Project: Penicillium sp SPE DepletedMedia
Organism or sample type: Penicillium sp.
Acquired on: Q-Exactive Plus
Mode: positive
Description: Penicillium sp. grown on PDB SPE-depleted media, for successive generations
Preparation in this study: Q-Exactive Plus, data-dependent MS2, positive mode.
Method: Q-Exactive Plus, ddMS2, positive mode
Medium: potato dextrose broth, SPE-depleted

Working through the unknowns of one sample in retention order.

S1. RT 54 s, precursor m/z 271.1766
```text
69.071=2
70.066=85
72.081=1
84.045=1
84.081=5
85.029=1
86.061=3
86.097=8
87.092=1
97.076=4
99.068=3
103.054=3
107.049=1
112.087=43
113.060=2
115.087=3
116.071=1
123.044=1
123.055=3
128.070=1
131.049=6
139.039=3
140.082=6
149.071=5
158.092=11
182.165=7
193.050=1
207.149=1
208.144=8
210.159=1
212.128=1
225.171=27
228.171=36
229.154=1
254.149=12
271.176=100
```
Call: By mass alone: 140.082 C6H10N3O+, 112.087 C5H10N3+, 86.097 C5H12N+, 84.081 C5H10N+, 70.066 C4H8N+.

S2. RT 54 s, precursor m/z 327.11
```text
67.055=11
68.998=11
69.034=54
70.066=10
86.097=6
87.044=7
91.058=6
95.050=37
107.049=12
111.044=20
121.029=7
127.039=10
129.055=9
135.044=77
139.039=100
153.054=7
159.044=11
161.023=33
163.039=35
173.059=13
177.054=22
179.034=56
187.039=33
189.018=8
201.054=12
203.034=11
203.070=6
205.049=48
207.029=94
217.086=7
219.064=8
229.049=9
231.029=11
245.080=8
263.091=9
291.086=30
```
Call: Reads as calcium adduct ion (CaC12H24O6Na+).

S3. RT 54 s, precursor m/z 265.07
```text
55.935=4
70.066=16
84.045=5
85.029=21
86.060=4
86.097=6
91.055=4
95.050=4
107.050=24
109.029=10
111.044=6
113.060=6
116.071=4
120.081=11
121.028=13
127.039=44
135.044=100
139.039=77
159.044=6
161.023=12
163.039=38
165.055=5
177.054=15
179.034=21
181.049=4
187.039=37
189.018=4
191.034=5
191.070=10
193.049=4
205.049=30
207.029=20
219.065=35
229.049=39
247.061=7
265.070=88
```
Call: By mass alone: 127.039 C6H7O3+, 113.060 C6H9O2+, 111.044 C6H7O2+, 109.029 C6H5O2+, 107.050 C7H7O+, 86.097 C5H12N+, 85.029 C4H5O2+, 70.066 C4H8N+.
